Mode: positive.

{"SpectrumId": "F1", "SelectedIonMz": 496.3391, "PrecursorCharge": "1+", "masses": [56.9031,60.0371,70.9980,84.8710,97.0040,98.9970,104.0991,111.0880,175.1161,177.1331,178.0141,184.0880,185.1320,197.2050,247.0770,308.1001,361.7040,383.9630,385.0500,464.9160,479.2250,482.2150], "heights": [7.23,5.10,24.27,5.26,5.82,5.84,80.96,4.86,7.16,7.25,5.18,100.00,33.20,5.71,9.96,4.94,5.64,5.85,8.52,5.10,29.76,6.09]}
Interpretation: Ion formula probably C24H51NO7P+. A better scan would help confirm this. Much of the strong signal is not assigned to this ion. Elutes at 48.6 min.

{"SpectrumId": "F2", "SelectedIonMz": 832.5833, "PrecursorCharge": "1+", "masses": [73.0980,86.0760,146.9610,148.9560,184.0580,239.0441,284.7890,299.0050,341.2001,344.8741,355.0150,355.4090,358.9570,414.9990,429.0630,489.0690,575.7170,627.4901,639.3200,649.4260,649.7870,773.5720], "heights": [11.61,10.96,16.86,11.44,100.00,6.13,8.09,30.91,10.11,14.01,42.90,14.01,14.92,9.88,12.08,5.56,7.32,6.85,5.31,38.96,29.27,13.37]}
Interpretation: Ion formula probably C48H83NO8P+. A better scan would help confirm this. Elutes at 48.6 min.

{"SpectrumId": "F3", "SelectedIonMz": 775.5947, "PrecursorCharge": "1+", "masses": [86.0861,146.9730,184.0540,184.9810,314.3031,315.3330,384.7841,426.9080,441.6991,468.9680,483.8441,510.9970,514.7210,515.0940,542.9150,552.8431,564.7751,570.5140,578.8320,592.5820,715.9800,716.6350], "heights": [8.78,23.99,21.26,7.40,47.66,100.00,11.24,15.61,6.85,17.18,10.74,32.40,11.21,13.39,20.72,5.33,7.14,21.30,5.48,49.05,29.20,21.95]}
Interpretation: Ion formula probably C42H84N2O8P+. A better scan would help confirm this. Much of the strong signal is not assigned to this ion. Elutes at 48.6 min.

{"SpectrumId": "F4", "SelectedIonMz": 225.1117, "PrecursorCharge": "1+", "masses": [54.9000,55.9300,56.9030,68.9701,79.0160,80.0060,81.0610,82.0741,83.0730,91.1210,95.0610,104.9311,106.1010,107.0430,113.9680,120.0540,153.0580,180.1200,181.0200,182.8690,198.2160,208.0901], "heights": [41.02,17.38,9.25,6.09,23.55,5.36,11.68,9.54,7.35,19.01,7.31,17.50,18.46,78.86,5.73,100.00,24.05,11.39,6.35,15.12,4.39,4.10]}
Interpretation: Ion formula probably C12H17O4+. A better scan would help confirm this. Much of the strong signal is not assigned to this ion. Elutes at 48.6 min.

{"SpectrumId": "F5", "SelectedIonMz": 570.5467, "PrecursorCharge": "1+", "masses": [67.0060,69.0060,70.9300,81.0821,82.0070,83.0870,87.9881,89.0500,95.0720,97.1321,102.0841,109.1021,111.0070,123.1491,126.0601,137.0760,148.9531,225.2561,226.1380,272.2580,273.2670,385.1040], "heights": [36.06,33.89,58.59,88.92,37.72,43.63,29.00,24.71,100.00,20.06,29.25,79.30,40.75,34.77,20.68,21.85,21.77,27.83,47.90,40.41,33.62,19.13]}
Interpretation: Ion formula probably C35H72NO4+. Much of the strong signal is not assigned to this ion. Elutes at 48.6 min.

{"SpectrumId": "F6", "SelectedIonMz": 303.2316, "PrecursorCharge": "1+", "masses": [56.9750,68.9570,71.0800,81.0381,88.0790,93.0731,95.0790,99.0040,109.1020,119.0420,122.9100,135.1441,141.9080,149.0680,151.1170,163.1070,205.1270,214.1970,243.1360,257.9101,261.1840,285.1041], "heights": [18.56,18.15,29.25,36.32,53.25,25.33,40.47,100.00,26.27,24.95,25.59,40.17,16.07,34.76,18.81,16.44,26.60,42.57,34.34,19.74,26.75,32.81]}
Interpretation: Ion formula probably C20H31O2+. Much of the strong signal is not assigned to this ion. Elutes at 48.6 min.

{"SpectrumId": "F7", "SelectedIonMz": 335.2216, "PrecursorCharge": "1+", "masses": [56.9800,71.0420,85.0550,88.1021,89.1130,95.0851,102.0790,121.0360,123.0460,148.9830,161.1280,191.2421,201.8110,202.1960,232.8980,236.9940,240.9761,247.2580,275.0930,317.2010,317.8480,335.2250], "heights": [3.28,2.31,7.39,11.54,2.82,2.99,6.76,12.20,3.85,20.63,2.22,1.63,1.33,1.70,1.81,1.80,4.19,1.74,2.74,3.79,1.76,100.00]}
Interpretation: Unassigned. Elutes at 48.6 min.

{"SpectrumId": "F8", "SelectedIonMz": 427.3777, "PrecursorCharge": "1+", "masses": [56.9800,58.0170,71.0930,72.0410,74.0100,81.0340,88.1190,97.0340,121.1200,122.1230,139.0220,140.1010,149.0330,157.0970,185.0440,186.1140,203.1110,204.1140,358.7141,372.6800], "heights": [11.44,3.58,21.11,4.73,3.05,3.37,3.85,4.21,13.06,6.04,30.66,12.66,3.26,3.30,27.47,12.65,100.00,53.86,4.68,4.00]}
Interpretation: The ion is C26H51O4+. A better scan would help confirm this. Much of the strong signal is not assigned to this ion. Elutes at 48.6 min.

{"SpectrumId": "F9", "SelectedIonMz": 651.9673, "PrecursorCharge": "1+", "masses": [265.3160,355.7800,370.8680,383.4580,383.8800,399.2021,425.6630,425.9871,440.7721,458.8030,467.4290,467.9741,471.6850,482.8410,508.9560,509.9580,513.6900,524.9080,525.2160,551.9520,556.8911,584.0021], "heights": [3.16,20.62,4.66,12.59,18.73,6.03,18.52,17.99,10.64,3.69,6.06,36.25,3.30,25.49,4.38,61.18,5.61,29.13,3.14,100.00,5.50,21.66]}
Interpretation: Reads as inorganic or metal-containing ion. (p = 0.65). Elutes at 48.6 min.

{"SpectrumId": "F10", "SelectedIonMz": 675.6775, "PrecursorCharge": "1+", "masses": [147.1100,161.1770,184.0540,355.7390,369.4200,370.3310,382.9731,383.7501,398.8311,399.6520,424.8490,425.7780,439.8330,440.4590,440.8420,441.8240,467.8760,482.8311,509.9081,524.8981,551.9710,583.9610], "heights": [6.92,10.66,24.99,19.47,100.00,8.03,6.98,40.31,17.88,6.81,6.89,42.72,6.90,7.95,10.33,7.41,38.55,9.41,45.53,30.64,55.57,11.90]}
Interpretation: Reads as inorganic or metal-containing ion. (p = 0.65). Elutes at 48.6 min.

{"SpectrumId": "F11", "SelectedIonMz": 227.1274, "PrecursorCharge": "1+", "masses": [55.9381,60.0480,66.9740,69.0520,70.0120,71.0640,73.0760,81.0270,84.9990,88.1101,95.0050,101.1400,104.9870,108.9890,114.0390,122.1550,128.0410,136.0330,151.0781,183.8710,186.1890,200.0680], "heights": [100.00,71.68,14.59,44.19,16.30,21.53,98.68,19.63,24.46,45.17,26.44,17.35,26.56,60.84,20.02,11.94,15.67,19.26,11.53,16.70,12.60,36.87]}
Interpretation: Ion formula probably C12H19O4+. A better scan would help confirm this. Much of the strong signal is not assigned to this ion. Elutes at 48.6 min.

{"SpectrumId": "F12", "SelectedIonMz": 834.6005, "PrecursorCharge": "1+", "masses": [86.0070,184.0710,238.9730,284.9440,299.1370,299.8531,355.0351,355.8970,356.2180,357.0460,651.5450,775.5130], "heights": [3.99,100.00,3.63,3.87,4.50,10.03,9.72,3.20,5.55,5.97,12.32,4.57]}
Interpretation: Ion formula probably C48H85NO8P+. Elutes at 48.6 min.

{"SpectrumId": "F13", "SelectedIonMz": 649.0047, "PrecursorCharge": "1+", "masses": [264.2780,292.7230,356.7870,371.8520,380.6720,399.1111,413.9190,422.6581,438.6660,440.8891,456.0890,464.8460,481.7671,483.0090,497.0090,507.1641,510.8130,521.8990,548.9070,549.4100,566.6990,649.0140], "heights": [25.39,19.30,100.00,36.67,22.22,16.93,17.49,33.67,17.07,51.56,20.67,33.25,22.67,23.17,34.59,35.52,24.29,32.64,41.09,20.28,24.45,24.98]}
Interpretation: Reads as inorganic or metal-containing ion. (p = 0.65). Elutes at 48.6 min.

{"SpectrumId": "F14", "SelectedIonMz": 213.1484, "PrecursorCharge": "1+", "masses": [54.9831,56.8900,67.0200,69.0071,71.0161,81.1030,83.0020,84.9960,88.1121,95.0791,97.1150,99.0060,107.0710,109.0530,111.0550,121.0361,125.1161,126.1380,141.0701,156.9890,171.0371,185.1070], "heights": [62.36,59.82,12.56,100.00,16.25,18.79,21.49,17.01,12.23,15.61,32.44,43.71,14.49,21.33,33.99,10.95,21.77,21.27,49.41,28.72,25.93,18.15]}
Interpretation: No confident match or formula. Elutes at 48.6 min.

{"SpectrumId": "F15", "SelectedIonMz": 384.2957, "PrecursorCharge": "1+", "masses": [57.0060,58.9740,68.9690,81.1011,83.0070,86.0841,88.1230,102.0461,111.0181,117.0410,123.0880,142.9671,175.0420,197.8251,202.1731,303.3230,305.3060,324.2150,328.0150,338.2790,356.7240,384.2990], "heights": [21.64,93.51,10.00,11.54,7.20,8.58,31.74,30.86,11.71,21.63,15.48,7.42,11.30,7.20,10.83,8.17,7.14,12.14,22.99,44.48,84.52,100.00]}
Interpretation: Unknown. Elutes at 48.7 min.

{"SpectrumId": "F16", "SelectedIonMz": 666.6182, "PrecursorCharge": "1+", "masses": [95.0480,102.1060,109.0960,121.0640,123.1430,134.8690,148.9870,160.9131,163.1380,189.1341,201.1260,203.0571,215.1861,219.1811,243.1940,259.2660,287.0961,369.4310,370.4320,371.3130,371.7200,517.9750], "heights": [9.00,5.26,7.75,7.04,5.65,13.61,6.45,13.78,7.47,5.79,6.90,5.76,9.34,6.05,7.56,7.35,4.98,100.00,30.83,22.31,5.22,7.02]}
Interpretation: The ion is C45H80NO2+. A better scan would help confirm this. Elutes at 48.7 min.

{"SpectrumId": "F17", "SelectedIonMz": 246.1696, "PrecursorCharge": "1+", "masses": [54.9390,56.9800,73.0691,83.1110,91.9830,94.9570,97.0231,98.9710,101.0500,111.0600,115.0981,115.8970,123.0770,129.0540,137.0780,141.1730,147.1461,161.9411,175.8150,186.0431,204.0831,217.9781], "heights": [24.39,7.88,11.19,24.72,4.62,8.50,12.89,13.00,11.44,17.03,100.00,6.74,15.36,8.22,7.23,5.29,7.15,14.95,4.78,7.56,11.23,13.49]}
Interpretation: Ion formula probably C12H24NO4+. Much of the strong signal is not assigned to this ion. Elutes at 48.7 min.

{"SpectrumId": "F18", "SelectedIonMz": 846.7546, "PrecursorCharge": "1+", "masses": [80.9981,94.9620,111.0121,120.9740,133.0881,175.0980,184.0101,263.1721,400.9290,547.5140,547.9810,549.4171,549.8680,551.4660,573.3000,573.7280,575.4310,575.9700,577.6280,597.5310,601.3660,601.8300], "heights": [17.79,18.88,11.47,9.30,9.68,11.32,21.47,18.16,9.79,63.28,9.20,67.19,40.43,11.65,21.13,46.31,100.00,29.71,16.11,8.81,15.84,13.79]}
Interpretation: Ion formula probably C53H100NO6+. Much of the strong signal is not assigned to this ion. Elutes at 48.7 min.

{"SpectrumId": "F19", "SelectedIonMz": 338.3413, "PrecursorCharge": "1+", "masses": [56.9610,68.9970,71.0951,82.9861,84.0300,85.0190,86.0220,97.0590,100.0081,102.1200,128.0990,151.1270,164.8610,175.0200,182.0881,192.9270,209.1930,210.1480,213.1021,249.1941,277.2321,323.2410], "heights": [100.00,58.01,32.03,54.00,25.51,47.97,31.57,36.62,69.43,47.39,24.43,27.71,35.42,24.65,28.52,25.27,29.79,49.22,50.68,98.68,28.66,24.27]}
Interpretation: No confident match or formula. Elutes at 48.7 min.

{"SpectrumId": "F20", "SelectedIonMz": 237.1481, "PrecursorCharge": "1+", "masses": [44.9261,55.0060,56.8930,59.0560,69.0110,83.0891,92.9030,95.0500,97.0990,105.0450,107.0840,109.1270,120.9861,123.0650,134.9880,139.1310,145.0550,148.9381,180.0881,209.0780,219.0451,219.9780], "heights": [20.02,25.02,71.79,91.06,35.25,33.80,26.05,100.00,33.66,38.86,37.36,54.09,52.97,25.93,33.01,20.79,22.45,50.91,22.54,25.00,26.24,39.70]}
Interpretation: No confident match or formula. Elutes at 48.7 min.

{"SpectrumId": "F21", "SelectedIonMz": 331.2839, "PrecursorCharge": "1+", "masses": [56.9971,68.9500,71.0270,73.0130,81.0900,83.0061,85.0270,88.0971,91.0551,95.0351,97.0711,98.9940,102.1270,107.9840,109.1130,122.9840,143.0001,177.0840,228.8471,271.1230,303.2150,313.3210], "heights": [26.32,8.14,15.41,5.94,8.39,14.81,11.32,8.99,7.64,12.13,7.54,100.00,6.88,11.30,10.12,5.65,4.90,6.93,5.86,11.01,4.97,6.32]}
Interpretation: Unknown. Elutes at 48.7 min.

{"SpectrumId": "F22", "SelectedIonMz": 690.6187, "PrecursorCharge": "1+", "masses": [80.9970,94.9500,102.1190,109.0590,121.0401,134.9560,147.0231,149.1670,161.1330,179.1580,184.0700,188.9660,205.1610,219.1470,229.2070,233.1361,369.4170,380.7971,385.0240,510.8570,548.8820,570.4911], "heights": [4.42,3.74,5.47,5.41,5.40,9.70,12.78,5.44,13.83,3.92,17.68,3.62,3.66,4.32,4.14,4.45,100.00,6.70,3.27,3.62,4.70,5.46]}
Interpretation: Ion formula probably C47H80NO2+. Much of the strong signal is not assigned to this ion. Elutes at 48.7 min.

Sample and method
Source: Homo sapiens
Mass spectrometer: Orbitrap Eclipse
Study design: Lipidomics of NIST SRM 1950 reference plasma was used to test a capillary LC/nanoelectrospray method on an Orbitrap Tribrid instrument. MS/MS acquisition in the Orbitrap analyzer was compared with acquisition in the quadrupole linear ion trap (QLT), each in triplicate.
Sample: material: plasma (NIST SRM 1950 reference material); method: MS/MS in quadrupole linear ion trap
Project: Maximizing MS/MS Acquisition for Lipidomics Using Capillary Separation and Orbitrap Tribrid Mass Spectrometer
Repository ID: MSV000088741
